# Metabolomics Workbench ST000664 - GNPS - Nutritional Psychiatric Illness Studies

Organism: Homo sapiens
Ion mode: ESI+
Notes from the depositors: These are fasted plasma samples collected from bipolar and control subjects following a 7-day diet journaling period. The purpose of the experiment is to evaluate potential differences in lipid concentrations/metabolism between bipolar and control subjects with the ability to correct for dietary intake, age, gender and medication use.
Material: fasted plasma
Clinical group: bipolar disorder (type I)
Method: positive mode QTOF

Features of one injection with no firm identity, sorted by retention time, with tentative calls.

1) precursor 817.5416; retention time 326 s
peak 217.1590 / 1087 C15H21O+, peak 219.1737 / 5591 C15H23O+, peak 346.1757 / 1172 C18H24N3O4+, peak 564.3416 / 4194 C33H46N3O5+, peak 632.3314 / 1511 C36H46N3O7+ (C12H27N lost), peak 688.3940 / 1781 C40H54N3O7+ (C8H19N lost), peak 744.4611 / 1295 C44H62N3O7+ (C4H11N lost), peak 759.5731 / 1141, peak 782.5093 / 1674 C48H68N3O6+ (H2O + NH3 lost), peak 817.5447 / 10000 C48H73N4O7+ precursor
Assignment: Best ion formula, uncertain: C48H73N4O7+. A better scan would help confirm this. Estimated probability 0.72.

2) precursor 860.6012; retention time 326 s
peak 262.2519 / 1979 C18H32N+, peak 488.4897 / 366, peak 500.4833 / 1128 C34H62NO+, peak 518.4936 / 8330 C34H64NO2+, peak 536.5076 / 1678 C34H66NO3+, peak 680.5451 / 547 C40H74NO7+ (C6H12O6 lost), peak 800.5319 / 351, peak 802.5400 / 483, peak 842.5981 / 8750 C46H84NO12+ (H2O lost), peak 860.6088 / 10000 C46H86NO13+ precursor
Assignment: A weak lead: Hex2Cer 34:2;O2, C46H85NO13, [M+H]+. Estimated probability 0.82.

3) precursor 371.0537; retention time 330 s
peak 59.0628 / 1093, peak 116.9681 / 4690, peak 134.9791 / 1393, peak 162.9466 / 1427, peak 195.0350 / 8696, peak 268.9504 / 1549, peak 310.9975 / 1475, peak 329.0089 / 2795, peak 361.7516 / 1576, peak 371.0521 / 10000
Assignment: Likely metal adduct ion. Estimated probability 0.78.

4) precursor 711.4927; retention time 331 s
peak 59.0617 / 337, peak 146.9822 / 198, peak 528.4725 / 6610, peak 652.4669 / 10000 C41H64O6+•, peak 709.2576 / 237
Assignment: Best ion formula, uncertain: C42H67N2O7+. Another ion of the same compound would help confirm this. Estimated probability 0.56.

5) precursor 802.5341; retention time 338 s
peak 146.9811 / 112 C2H5NaO4P+, peak 184.0729 / 426, peak 597.4777 / 241, peak 619.4681 / 1047, peak 743.4610 / 1094 C41H69NaO8P+ (C3H9N lost), peak 744.5465 / 50, peak 780.5571 / 66, peak 799.9551 / 86, peak 802.5335 / 10000 C44H78NNaO8P+ precursor
Assignment: Probably PC 36:5, C44H78NO8P, as [M+Na]+. Estimated probability 0.86.

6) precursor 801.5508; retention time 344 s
peak 203.1434 / 554 C14H19O+, peak 219.1743 / 10000 C15H23O+, peak 566.3591 / 141, peak 616.3369 / 108, peak 672.4001 / 154, peak 728.4620 / 640 C44H62N3O6+ (C4H11N lost), peak 784.5239 / 3257 C48H70N3O6+ (NH3 lost), peak 798.9773 / 193, peak 801.5484 / 5513 C48H73N4O6+ precursor
Assignment: Tentatively Irganox 3114, CC(C)(C)c1cc(Cn2c(=O)n(Cc3cc(C(C)(C)C)c(O)c(C(C)(C)C)c3)c(=O)n(Cc3cc(C(C)(C)C)c(O)c(C(C)(C)C)c3)c2=O)cc(C(C)(C)C)c1O (C48H69N3O6, [M+NH4]+). Estimated probability 0.66.
Possible structures for C48H69N3O6 [M+NH4]+ (probability): Irganox 3114, CC(C)(C)c1cc(Cn2c(=O)n(Cc3cc(C(C)(C)C)c(O)c(C(C)(C)C)c3)c(=O)n(Cc3cc(C(C)(C)C)c(O)c(C(C)(C)C)c3)c2=O)cc(C(C)(C)C)c1O (0.66) | none of these (0.34)

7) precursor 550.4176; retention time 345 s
peak 378.4084 / 2294 C26H52N+ (C3H9O6P lost), peak 396.4166 / 1471, peak 515.2364 / 337, peak 532.4122 / 1027 C29H59NO5P+ (H2O lost), peak 550.4197 / 10000 C29H61NO6P+ precursor
Assignment: Ion C29H61NO6P+, likely [M+H]+ of C29H60NO6P; structure open. Estimated probability 0.77.

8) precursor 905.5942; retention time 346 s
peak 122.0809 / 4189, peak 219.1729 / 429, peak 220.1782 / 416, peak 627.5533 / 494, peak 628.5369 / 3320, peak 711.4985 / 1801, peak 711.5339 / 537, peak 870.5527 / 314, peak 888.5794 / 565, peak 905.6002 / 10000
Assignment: Best ion formula, uncertain: C47H87NO13P+. The selected precursor is its M+1 isotope peak. Estimated probability 0.72.

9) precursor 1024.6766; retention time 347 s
peak 184.0747 / 720 C12H10NO+, peak 264.2719 / 1283, peak 502.4971 / 677 C34H64NO+, peak 520.5097 / 6953, peak 538.5240 / 1825, peak 682.5560 / 780, peak 830.5692 / 10000 C44H80NO13+ (C8H18O5 lost), peak 844.6141 / 1523 C46H86NO12+ (C6H12O6 lost), peak 1006.6666 / 7686 C52H96NO17+ (H2O lost), peak 1024.6776 / 8062 C52H98NO18+ precursor
Assignment: Ion C52H98NO18+, likely [M+H]+ of C52H97NO18; structure open. Class: Sphingolipids. Estimated probability 0.96.
Possible structures for C52H97NO18 [M+H]+ (probability): CCCCCCCCCCCCCC=CC(O)C(COC1OC(CO)C(OC2OC(CO)C(OC3OC(CO)C(O)C(O)C3O)C(O)C2O)C(O)C1O)NC(=O)CCCCCCCCCCCCCCC (0.11) | CCCCCCCCCCCCCCCCCCCCCCCCCCCC=CC(O)C(COC1OC(CO)C(OC2OC(CO)C(OC3OC(CO)C(O)C(O)C3O)C(O)C2O)C(O)C1O)NC(C)=O (0.07) | iGb3Cer d18:0/16:1, CCCCCCC=CCCCCCCCC(=O)NC(COC1OC(CO)C(OC2OC(CO)C(O)C(OC3OC(CO)C(O)C(O)C3O)C2O)C(O)C1O)C(O)CCCCCCCCCCCCCCC (0.04) | CCCCCCCCCCCCCC=CC(O)C(COC1OC(COC2OC(COC3OC(CO)C(O)C(O)C3O)C(O)C(O)C2O)C(O)C(O)C1O)NC(=O)CCCCCCCCCCCCCCC (0.04) | none of these (0.74)

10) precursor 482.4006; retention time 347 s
peak 89.0610 / 1467, peak 133.0833 / 2064, peak 177.1132 / 634, peak 195.0409 / 540, peak 195.1223 / 540 C8H19O5+, peak 232.9862 / 591, peak 283.1738 / 7358 C12H27O7+ (C13H29N lost), peak 441.3155 / 1016, peak 465.3701 / 2369, peak 482.4027 / 10000 C25H56NO7+ precursor
Assignment: Ion C25H56NO7+, likely [M+NH4]+ of C25H52O7; structure open. Class: Organooxygen compounds. Estimated probability 0.89.
Possible structures for C25H52O7 [M+NH4]+ (probability): CCCCCCCCCCCCCOCCOCCOCCOCCOCCOCCO (0.19) | CCCCCCCCCCCC(C)OCCOCCOCCOCCOCCOCCO (in silico) (0.10) | none of these (0.71)

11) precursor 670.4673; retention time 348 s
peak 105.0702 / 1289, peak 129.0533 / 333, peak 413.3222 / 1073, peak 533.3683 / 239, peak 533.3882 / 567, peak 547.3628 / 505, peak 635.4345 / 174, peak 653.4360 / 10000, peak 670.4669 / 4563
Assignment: Best ion formula, uncertain: C40H64NO7+. A better scan would help confirm this.

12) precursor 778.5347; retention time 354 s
peak 146.9823 / 125 C2H5NaO4P+, peak 184.0739 / 269, peak 573.4865 / 329, peak 595.4709 / 1141, peak 703.5688 / 67, peak 719.4622 / 1283 C39H69NaO8P+ (C3H9N lost), peak 720.5262 / 81 C40H76NNaO6P+ (C2H2O2 lost), peak 725.5535 / 66 C42H78O7P+ (NNaO lost), peak 776.0538 / 63, peak 778.5337 / 10000 C42H78NNaO8P+ precursor
Assignment: Best ion formula, uncertain: C42H78NNaO8P+. Estimated probability 0.51.

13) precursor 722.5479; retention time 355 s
peak 184.0728 / 174, peak 264.2673 / 91, peak 280.2644 / 175 C18H34NO+, peak 462.7954 / 137, peak 502.4964 / 831, peak 520.5074 / 891, peak 682.4468 / 274, peak 693.0090 / 773, peak 703.5675 / 87, peak 722.5462 / 10000 C40H78NNaO6P+ precursor
Assignment: Best ion formula, uncertain: C40H78NNaO6P+. Another ion of the same compound would help confirm this. Estimated probability 0.62.

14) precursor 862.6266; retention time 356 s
peak 264.2679 / 2705 C18H34N+, peak 282.2775 / 351, peak 502.4940 / 1423, peak 520.5069 / 9497 C34H66NO2+, peak 538.5172 / 1650 C34H68NO3+, peak 682.5591 / 484 C40H76NO7+ (C6H12O6 lost), peak 802.5416 / 346, peak 804.5497 / 879 C42H78NO13+ (C4H10 lost), peak 844.6114 / 10000 C46H86NO12+ (H2O lost), peak 862.6208 / 7979 C46H88NO13+ precursor
Assignment: A weak lead: Hex2Cer 34:1;O2, C46H87NO13, [M+H]+. Estimated probability 0.67.

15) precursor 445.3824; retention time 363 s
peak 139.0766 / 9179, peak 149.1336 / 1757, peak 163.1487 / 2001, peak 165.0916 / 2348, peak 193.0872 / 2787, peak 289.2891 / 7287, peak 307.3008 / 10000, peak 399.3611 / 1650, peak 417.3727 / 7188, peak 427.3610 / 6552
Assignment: Low-mass fragments fit 163.1487 C12H19+, 149.1336 C11H17+, 139.0766 C8H11O2+. Formula: undetermined. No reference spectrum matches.

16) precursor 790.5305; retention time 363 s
peak 184.0735 / 8160, peak 369.3510 / 10000, peak 404.3894 / 3155, peak 607.4702 / 4306, peak 731.4633 / 4243 C40H69NaO8P+ (C3H9N lost), peak 732.5495 / 2546, peak 780.5527 / 5334, peak 781.5568 / 4915, peak 782.5687 / 8783, peak 783.5675 / 4547
Assignment: Best ion formula, uncertain: C43H78NNaO8P+. A better scan would help confirm this. Estimated probability 0.72.

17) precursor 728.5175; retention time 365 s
peak 146.9822 / 330 C2H5NaO4P+, peak 184.0734 / 216, peak 500.3219 / 57, peak 523.4727 / 548, peak 544.5094 / 54, peak 545.4522 / 1116, peak 668.5056 / 51, peak 669.4434 / 1827 C35H67NaO8P+ (C3H9N lost), peak 728.5200 / 10000 C38H76NNaO8P+ precursor
Assignment: Ion C38H76NNaO8P+, likely [M+Na]+ of C38H76NO8P; structure open. Class: Glycerophospholipids. Estimated probability 0.75.

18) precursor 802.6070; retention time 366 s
peak 184.0741 / 1599 C5H15NO4P+, peak 219.1750 / 303, peak 220.1783 / 146, peak 619.4699 / 751 C34H68O7P+ (C9H17N3O lost), peak 743.4586 / 865, peak 744.5532 / 10000 C41H79NO8P+ (C2H6N2 lost)
Assignment: Best ion formula, uncertain: C43H85N3O8P+. Another ion of the same compound would help confirm this. Estimated probability 0.68.

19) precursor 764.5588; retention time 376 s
peak 184.0742 / 2735 C5H15NO4P+, peak 524.3130 / 115, peak 579.5342 / 5993 C37H71O4+ (C7H8NO3P lost), peak 623.5032 / 10000, peak 762.0868 / 112
Assignment: Best ion formula, uncertain: C44H79NO7P+. A better scan would help confirm this. Estimated probability 0.66.

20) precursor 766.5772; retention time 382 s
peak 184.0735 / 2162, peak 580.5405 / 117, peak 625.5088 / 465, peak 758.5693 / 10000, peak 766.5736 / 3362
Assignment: Composition C44H81NO7P+; not identified further. Some main peaks are unassigned, so the spectrum may be mixed.

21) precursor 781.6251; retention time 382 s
peak 146.9815 / 980, peak 184.0735 / 8649 C5H15NO4P+, peak 576.5043 / 2194, peak 579.5292 / 1566, peak 597.4880 / 1952, peak 598.4872 / 7605, peak 721.4754 / 1482, peak 722.4813 / 10000, peak 758.5684 / 5285, peak 759.5794 / 1056
Assignment: Composition C45H86N2O6P+; not identified further. Class: Sphingolipids. A better scan would help confirm this. Estimated probability 0.91.

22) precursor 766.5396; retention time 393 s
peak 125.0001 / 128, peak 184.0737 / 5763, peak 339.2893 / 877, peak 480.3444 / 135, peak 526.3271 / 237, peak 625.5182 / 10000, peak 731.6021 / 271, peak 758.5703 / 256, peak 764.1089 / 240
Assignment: Composition C43H77NO8P+; not identified further.

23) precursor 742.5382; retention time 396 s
peak 184.0731 / 1625 C5H15NO4P+, peak 601.5177 / 10000 C39H69O4+ (C2H8NO4P lost)
Assignment: Best ion formula, uncertain: C41H77NO8P+. Class: Glycerophospholipids. Estimated probability 0.83.

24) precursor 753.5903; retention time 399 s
peak 184.0713 / 106, peak 385.2762 / 92, peak 548.5379 / 79, peak 570.5192 / 1886, peak 580.5330 / 117, peak 694.5165 / 3052 C38H74NNaO6P+ (C3H9N lost), peak 731.6061 / 125, peak 742.5953 / 52, peak 751.1593 / 68, peak 753.5858 / 10000 C41H83N2NaO6P+ precursor
Assignment: Probably SM 36:1;O2, C41H83N2O6P, as [M+Na]+. Estimated probability 0.90.

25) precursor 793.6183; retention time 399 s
peak 125.0000 / 215, peak 184.0740 / 9648 C5H15NO4P+, peak 185.0767 / 1449, peak 652.5350 / 926, peak 734.5674 / 871, peak 735.5704 / 10000 C44H80O6P+ (C2H6N2 lost), peak 759.5643 / 253, peak 784.5815 / 4137, peak 785.5864 / 3449, peak 791.0330 / 249
Assignment: A weak lead: SM 41:5;O2, C46H85N2O6P, [M+H]+. Estimated probability 0.64.

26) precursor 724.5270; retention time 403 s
peak 203.1805 / 538 C15H23+, peak 266.2854 / 591 C18H36N+, peak 269.2277 / 505 C20H29+, peak 279.2697 / 629 C19H35O+, peak 361.2747 / 10000 C23H37O3+, peak 364.2623 / 6577, peak 484.2834 / 1162 C25H43NO6P+, peak 583.5084 / 4148 C39H67O3+ (C2H8NO4P lost), peak 706.5142 / 651 C41H73NO6P+ (H2O lost), peak 724.5244 / 8013 C41H75NO7P+ precursor
Assignment: A weak lead: PE O-36:5, C41H74NO7P, [M+H]+. Estimated probability 0.59.

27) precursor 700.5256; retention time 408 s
peak 263.2360 / 115, peak 266.2842 / 290, peak 279.2680 / 367 C19H35O+, peak 337.2741 / 8354 C21H37O3+, peak 364.2613 / 3828, peak 438.2956 / 147, peak 460.2823 / 630 C23H43NO6P+, peak 559.5071 / 2385 C37H67O3+ (C2H8NO4P lost), peak 682.5117 / 262, peak 700.5278 / 10000 C39H75NO7P+ precursor
Assignment: A weak lead: PE O-34:3, C39H74NO7P, [M+H]+. Estimated probability 0.58.

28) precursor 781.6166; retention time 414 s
peak 184.0733 / 10000 C5H15NO4P+, peak 185.0767 / 1134, peak 640.5385 / 324, peak 734.5607 / 449, peak 735.5726 / 346, peak 758.5709 / 502, peak 759.5742 / 400, peak 760.5823 / 6521, peak 761.5956 / 324
Assignment: A weak lead: SM 40:4;O2, C45H85N2O6P, [M+H]+. Estimated probability 0.54.

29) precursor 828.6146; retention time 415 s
peak 184.0729 / 1847 C5H15NO4P+, peak 770.6027 / 1016 C44H85NO7P+ (C2H2O2 lost), peak 810.5970 / 370 C46H85NO8P+ (H2O lost), peak 811.5972 / 316, peak 812.6074 / 147, peak 828.6085 / 10000 C46H87NO9P+ precursor
Assignment: A weak lead: PC 38:3;O, C46H86NO9P, [M+H]+. Estimated probability 0.65.

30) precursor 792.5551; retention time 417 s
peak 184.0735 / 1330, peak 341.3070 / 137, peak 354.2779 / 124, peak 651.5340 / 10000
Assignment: Composition C45H79NO8P+; not identified further.

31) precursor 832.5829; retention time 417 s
peak 146.9823 / 61, peak 184.0736 / 287, peak 627.5369 / 132, peak 649.5165 / 1508, peak 773.5068 / 1678 C43H75NaO8P+ (C3H9N lost), peak 774.5877 / 172, peak 810.5977 / 349, peak 811.5831 / 94, peak 811.6102 / 267, peak 832.5820 / 10000 C46H84NNaO8P+ precursor
Assignment: Ion C46H84NNaO8P+, likely [M+Na]+ of C46H84NO8P; structure open. A better scan would help confirm this. Estimated probability 0.74.

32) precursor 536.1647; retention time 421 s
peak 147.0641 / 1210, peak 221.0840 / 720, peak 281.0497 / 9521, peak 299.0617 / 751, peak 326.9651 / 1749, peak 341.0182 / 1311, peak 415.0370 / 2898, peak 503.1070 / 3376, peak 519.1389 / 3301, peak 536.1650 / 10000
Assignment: Likely siloxane background ion. Estimated probability 0.95.

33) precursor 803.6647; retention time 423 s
peak 184.0730 / 3098 C5H15NO4P+, peak 465.3445 / 87, peak 662.5510 / 110, peak 744.5812 / 114, peak 745.5983 / 886, peak 785.6603 / 153, peak 786.6001 / 2498, peak 787.6069 / 260, peak 796.5867 / 94, peak 803.6600 / 10000 C45H92N2O7P+ precursor
Assignment: Ion C45H92N2O7P+, likely [M+H]+ of C45H91N2O7P; structure open. Estimated probability 0.75.

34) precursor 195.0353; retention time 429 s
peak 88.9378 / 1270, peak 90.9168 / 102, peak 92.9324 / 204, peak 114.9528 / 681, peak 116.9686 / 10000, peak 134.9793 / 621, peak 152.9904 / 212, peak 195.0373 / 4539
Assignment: Likely inorganic or metal-containing ion. Estimated probability 0.80.
